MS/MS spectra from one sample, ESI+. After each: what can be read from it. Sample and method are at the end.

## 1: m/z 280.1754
280.1748, 100% C12H26NO6+ (precursor) | 248.1116, 3% | 103.0383, 2% C4H7O3+ loss of C8H19NO3 | 118.0492, 1% C4H8NO3+ loss of C8H18O3 | 175.0594, 1% | 73.0279, 1% C3H5O2+ | 194.1019, 1% C7H16NO5+ loss of C5H10O | 262.1041, 1% | 230.1013, 1% | 147.0645, 1% C6H11O4+ loss of C6H15NO2 | 176.0913, 1% C7H14NO4+ loss of C5H12O2 | 262.1269, 1% | 252.1423, 1% C10H22NO6+ loss of C2H4 | 126.0545, 1% C6H8NO2+ loss of C6H18O4 | 262.0707, 1% | 263.1003, 1% | 101.0595, 1% C5H9O2+ loss of C7H17NO4
-> Best ion formula, uncertain: C12H26NO6+. This ion alone may not settle the call. tR 1.0 min.

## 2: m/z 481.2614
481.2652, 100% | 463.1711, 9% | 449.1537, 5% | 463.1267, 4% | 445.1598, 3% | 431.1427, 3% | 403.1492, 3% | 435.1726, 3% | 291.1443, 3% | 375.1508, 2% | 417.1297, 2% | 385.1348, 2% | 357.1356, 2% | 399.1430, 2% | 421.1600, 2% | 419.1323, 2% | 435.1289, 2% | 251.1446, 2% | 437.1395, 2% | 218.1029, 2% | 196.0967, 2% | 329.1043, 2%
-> No confident match or formula. tR 3.4 min.

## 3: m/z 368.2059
308.1842, 100% C17H26NO4+ loss of C2H4O2 | 368.2070, 83% C19H30NO6+ (precursor) | 262.1428, 26% C15H20NO3+ loss of C4H10O3 | 336.1433, 20% | 203.1061, 18% C13H15O2+ loss of C6H15NO4 | 294.1320, 14% C15H20NO5+ loss of C4H10O | 202.1218, 13% C13H16NO+ loss of C6H14O5 | 175.1110, 13% C12H15O+ loss of C7H15NO5 | 88.0362, 12% | 207.1371, 12% C13H19O2+ loss of C6H11NO4 | 294.1658, 11% | 308.1488, 11% C16H22NO5+ loss of C3H8O | 230.1165, 11% | 336.1797, 11% C18H26NO5+ loss of CH4O | 322.1638, 10% C17H24NO5+ loss of C2H6O | 88.0418, 9% | 290.1369, 9% C16H20NO4+ loss of C3H10O2 | 169.1187, 8% | 234.1479, 7% C14H20NO2+ loss of C5H10O4 | 205.1214, 7% C13H17O2+ loss of C6H13NO4 | 166.0825, 7% | 248.1635, 7% C15H22NO2+ loss of C4H8O4
-> Ion C19H30NO6+, likely [M+H]+ of C19H29NO6; structure open. Likely class: Carboxylic acids and derivatives. tR 5.4 min.

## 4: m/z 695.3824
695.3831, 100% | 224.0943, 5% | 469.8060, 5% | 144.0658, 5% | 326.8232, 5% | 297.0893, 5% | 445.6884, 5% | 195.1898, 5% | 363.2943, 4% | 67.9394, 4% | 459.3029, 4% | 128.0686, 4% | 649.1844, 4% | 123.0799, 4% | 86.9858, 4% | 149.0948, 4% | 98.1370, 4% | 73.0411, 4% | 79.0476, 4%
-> Composition C31H60NaO15+; not identified further. This ion alone may not settle the call. tR 6.2 min.

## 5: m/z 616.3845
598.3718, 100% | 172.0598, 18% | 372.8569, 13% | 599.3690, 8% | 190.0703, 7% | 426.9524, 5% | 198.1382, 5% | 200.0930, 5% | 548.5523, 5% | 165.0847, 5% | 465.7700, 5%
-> Mass differences fit H2O to 598.3718. Small ions: 172.0598 C7H10NO4+. tR 6.7 min.

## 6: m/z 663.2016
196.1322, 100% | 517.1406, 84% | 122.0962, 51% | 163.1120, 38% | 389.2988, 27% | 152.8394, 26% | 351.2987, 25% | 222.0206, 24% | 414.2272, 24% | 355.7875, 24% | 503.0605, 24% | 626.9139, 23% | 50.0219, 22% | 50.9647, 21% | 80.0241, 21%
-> Tentative formulas, best first: C26H41N4O10P2S+ (score 0.09, explains 72%). Mass differences fit C6H10O4 to 517.1406. Small ions: 122.0962 C8H12N+, 80.0241 C3H2N3+. tR 6.9 min.

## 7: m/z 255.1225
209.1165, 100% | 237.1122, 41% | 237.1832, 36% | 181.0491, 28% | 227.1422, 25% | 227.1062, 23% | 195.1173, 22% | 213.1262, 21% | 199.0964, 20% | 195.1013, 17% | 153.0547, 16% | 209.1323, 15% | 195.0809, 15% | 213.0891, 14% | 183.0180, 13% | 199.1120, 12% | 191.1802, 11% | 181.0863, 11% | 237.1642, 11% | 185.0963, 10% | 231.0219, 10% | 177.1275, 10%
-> Ion C13H19O5+, likely [M+H]+ of C13H18O5; structure open. tR 8.1 min.

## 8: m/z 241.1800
241.1793, 100% C14H25O3+ (precursor) | 195.1376, 20% C12H19O2+ loss of C2H6O | 185.1169, 14% C10H17O3+ loss of C4H8 | 139.0751, 10% C8H11O2+ loss of C6H14O | 151.1478, 6% C11H19+ loss of C3H6O3 | 109.1008, 6% C8H13+ loss of C6H12O3 | 167.1427, 5% C11H19O+ loss of C3H6O2 | 149.1322, 5% C11H17+ loss of C3H8O3 | 127.0751, 4% C7H11O2+ loss of C7H14O | 183.1376, 4% C11H19O2+ loss of C3H6O | 95.0852, 2% C7H11+ loss of C7H14O3 | 111.0801, 2% C7H11O+ loss of C7H14O2 | 125.0959, 2% C8H13O+ loss of C6H12O2 | 157.0857, 1% C8H13O3+ loss of C6H12 | 57.0696, 1% C4H9+ loss of C10H16O3 | 153.0906, 1% C9H13O2+ loss of C5H12O | 167.1067, 1% C10H15O2+ loss of C4H10O | 123.1163, 1% C9H15+ loss of C5H10O3 | 155.1063, 1% C9H15O2+ loss of C5H10O | 177.1274, 1% | 137.0959, 1% | 135.1168, 1%
-> Ion C14H25O3+, likely [M+H]+ of C14H24O3; structure open. tR 9.2 min.

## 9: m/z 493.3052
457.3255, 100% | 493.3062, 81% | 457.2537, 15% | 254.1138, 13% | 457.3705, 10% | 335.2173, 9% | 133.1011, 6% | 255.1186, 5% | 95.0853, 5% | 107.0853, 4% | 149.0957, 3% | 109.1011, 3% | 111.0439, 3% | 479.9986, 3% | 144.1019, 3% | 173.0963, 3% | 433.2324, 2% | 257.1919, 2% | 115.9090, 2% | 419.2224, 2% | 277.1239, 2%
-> Mass differences fit HCl to 457.3255. Small ions: 133.1011 C10H13+. tR 10.1 min.

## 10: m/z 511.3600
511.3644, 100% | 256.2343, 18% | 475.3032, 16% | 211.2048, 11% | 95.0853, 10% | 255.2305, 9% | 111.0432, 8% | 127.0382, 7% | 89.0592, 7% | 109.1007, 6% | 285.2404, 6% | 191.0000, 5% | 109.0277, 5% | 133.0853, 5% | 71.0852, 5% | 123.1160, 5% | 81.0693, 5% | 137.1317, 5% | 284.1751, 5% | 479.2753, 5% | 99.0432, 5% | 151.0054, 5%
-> Small ions: 137.1317 C10H17+, 133.0853 C6H13O3+, 127.0382 C6H7O3+, 123.1160 C9H15+, 111.0432 C6H7O2+, 109.1007 C8H13+, 109.0277 C6H5O2+, 95.0853 C7H11+, 89.0592 C4H9O2+, 81.0693 C6H9+, 71.0852 C5H11+. tR 10.4 min.

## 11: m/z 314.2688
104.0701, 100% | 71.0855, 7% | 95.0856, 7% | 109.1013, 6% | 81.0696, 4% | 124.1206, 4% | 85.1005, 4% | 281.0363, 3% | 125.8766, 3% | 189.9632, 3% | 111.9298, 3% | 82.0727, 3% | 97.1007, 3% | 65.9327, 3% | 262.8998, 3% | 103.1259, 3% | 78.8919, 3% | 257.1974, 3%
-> Tentative formulas, best first: C18H36NO3+ (score 0.87, explains 59%). Top candidate: [M+H]+ of C18H35NO3. Under C18H36NO3+: peaks explained: 109.1013 C8H13+, 104.0701 C4H10NO2+, 95.0856 C7H11+, 81.0696 C6H9+, 71.0855 C5H11+. tR 10.5 min.

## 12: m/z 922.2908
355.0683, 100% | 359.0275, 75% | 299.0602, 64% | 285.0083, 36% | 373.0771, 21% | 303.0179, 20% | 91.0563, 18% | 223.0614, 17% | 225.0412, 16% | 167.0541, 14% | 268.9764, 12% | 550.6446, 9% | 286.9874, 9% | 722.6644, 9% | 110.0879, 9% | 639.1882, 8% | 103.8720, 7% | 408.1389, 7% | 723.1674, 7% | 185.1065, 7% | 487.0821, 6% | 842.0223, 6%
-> Reads as siloxane background ion. tR 13.0 min.

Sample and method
Source given for the study: environmental samples
Acquired on: LTQ Orbitrap Elite
Sample: extract: PPL solid-phase extraction; material: seawater or river water; method: LC-MS/MS positive mode, LTQ Orbitrap Elite; latitude and longitude as deposited: 32.63 N, 117.14 W; setting: surf zone
Study: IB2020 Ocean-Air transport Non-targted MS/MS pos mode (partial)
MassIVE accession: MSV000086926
